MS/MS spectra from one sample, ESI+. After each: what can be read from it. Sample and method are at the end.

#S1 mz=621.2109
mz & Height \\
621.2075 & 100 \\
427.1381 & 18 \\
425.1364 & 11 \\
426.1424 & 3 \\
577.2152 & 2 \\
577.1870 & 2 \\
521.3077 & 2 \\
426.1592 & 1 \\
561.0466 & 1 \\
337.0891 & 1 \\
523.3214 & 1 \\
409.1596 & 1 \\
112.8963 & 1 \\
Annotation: Formula candidates: C37H33O9+ (score 0.37, explains 69%); C25H37N2O16+ (score 0.13, explains 75%). Retention 30 s.

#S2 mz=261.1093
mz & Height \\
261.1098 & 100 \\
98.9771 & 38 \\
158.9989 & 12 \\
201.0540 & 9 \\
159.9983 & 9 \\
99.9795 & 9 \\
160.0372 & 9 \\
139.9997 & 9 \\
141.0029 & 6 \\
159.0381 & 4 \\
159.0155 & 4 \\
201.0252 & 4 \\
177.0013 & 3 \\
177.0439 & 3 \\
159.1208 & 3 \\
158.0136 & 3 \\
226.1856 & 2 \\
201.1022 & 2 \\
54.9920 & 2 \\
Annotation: Ion formula C13H18NaO4+; adduct and structure open. This ion alone may not settle the call. Retention 33 s.

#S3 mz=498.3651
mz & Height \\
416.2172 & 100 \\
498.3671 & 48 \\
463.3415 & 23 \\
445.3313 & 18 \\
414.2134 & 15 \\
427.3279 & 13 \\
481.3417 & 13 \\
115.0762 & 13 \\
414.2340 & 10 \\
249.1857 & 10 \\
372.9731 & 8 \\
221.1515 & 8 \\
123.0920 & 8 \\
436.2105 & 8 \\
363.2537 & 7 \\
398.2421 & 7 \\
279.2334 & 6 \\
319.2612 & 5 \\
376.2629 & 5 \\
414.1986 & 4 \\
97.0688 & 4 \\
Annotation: Ion formula probably C24H52NO9+. The call may need more than this one scan. Much of the strong signal is not assigned to this ion. Retention 35 s.

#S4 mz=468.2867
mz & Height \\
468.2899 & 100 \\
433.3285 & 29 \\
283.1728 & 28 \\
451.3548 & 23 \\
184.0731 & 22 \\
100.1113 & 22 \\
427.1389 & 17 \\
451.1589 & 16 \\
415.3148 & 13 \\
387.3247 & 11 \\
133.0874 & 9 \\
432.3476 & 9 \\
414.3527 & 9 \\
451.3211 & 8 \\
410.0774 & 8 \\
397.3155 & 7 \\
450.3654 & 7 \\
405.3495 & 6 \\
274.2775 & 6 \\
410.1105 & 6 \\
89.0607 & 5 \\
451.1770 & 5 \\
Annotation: Small ions: 100.1113 C6H14N+, 89.0607 C4H9O2+. Commonly read as 89.0607 (polyethylene glycol unit), though other structures fit. Retention 53 s.

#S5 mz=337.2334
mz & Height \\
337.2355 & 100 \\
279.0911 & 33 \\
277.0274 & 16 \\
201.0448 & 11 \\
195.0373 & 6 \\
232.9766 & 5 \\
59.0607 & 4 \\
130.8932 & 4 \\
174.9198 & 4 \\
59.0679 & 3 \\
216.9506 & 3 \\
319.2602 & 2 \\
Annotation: Ion formula probably C18H34NaO4+. This ion alone may not settle the call. Retention 55 s.

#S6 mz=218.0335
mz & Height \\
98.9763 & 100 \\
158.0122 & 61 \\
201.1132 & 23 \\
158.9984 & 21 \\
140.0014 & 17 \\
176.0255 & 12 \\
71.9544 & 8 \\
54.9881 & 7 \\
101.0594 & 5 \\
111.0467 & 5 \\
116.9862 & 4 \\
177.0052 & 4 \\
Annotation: Probably not a sample metabolite as such: calcium adduct ion, CaC6H12NO5+. Retention 57 s.

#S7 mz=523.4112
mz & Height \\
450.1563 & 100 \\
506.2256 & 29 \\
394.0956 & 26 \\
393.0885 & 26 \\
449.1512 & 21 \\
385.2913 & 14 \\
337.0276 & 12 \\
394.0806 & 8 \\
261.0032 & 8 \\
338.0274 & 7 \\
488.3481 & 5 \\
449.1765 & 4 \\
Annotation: Ion formula probably C30H55N2O5+. This ion alone may not settle the call. Much of the strong signal is not assigned to this ion. Retention 59 s.

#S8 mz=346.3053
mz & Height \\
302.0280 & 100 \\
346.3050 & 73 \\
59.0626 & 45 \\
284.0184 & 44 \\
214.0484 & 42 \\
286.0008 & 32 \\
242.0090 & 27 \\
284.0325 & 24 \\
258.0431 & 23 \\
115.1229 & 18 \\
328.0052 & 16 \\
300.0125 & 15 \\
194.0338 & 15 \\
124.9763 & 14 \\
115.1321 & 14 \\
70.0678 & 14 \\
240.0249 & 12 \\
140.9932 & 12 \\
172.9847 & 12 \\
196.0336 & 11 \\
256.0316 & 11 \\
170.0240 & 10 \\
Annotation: Small ions: 115.1229 C6H15N2+. Retention 60 s.

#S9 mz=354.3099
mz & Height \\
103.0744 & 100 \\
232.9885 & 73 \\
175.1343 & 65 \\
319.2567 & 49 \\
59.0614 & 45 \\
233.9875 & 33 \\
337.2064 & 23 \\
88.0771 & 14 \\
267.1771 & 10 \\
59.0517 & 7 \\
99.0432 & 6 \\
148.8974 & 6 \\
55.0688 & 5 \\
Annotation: Small ions: 88.0771 C4H10NO+, 59.0614 C2H7N2+. Retention 68 s.

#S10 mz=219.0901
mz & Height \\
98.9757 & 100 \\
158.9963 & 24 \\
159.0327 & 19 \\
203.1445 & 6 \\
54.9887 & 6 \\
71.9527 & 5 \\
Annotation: Reads as metal adduct ion. Retention 80 s.

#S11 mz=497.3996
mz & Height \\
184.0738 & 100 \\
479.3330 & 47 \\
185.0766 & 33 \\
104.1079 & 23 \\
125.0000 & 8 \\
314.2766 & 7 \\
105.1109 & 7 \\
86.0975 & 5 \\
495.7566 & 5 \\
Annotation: Small ions: 104.1079 C5H14NO+, 86.0975 C5H12N+. Commonly read as 104.1079 (choline), though other structures fit. Retention 97 s.

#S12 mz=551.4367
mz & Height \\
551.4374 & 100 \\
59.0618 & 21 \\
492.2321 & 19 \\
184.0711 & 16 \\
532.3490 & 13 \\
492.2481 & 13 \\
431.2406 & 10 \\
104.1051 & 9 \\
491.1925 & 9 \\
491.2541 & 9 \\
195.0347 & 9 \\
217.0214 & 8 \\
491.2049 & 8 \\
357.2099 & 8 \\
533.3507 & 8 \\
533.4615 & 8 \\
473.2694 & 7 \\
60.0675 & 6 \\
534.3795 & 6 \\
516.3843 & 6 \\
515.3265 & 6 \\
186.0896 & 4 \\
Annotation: Small ions: 59.0618 C2H7N2+. Retention 123 s.

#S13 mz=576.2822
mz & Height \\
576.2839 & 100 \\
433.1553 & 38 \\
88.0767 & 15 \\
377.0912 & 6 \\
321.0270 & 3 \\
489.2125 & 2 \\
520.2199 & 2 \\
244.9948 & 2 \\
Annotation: Small ions: 88.0767 C4H10NO+. Formula candidates: C27H46NO10S+ (score 0.16, explains 91%). Retention 133 s.

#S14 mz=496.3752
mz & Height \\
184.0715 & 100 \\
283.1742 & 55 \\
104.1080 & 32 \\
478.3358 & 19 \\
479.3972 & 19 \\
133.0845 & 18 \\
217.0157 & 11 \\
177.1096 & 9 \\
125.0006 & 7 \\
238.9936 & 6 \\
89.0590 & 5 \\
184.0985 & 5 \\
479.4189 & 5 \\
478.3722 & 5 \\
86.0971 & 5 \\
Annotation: Small ions: 104.1080 C5H14NO+, 89.0590 C4H9O2+. Commonly read as 104.1080 (choline), though other structures fit. Retention 144 s.

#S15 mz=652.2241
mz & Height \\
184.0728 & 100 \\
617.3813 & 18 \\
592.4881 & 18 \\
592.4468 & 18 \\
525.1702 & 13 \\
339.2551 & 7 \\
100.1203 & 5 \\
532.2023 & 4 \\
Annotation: Formula candidates: C30H38NO15+ (score 0.12, explains 55%). Retention 166 s.

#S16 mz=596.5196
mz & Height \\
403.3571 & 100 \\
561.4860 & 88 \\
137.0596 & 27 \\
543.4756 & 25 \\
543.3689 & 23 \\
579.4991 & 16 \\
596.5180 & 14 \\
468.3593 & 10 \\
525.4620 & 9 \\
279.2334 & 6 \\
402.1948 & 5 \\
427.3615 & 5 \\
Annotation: Ion formula probably C36H70NO5+. This scan alone may not settle the call. Retention 170 s.
Fragment ions: 137.0596: C8H9O2+ | 279.2334: C18H31O2+ | 543.4756: C36H63O3+ | 561.4860: C36H65O4+ | 579.4991: C36H67O5+

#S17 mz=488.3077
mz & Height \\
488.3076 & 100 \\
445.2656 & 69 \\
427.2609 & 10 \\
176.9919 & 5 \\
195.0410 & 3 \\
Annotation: Ion formula C23H48NNaO6P+; adduct and structure open. This scan alone may not settle the call. Retention 178 s.

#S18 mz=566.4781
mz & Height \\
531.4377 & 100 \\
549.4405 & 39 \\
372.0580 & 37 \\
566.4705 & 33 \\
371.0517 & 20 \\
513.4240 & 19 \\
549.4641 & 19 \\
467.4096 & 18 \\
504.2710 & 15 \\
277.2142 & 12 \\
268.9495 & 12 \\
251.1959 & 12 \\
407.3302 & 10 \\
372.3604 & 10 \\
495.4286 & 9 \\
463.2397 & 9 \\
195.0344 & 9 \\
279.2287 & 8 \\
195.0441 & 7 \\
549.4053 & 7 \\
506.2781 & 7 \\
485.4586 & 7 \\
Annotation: Ion formula probably C34H64NO5+. Retention 179 s.

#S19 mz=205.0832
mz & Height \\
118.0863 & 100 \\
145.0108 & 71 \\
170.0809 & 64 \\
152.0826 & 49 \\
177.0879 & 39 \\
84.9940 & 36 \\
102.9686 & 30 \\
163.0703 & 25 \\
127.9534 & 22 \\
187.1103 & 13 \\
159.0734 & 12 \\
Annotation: Neutral losses: CO to 177.0879. Small ions: 118.0863 C5H12NO2+. Retention 180 s.

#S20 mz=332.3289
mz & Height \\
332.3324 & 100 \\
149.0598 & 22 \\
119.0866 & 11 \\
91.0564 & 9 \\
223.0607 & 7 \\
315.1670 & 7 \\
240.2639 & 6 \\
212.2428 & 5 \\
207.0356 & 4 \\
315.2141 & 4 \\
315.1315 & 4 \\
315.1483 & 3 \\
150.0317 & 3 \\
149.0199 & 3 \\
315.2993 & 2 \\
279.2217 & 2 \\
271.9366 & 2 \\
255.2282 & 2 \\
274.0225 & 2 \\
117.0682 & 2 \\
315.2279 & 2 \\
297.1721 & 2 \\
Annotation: Ion formula C23H42N+; adduct and structure open. This scan alone may not settle the call. Retention 182 s.

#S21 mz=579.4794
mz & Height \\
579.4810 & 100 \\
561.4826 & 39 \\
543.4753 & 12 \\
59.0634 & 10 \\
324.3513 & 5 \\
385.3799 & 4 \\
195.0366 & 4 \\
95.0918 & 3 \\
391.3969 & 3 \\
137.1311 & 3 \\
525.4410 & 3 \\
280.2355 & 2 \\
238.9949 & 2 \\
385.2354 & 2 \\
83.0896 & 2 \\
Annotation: Ion formula probably C36H65O5+. What was isolated is the M+2 isotope of that ion. Retention 184 s.

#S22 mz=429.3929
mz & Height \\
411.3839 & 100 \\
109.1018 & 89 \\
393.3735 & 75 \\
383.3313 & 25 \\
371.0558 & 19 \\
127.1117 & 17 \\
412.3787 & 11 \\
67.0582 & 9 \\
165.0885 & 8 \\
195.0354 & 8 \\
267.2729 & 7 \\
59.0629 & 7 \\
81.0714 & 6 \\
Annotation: Neutral losses: H2O to 411.3839, 2 H2O to 393.3735. Formula candidates: C26H53O4+ (score 0.93, explains 47%). If right, neutral C26H52O4, [M+H]+. If C26H53O4+: main product ions: 411.3839 C26H51O3+, 393.3735 C26H49O2+, 127.1117 C8H15O+, 109.1018 C8H13+, 81.0714 C6H9+. Retention 282 s.

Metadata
Organism: Homo sapiens
Sample: clinical group: bipolar disorder (type I); method: positive mode QTOF; material: fasted plasma
Data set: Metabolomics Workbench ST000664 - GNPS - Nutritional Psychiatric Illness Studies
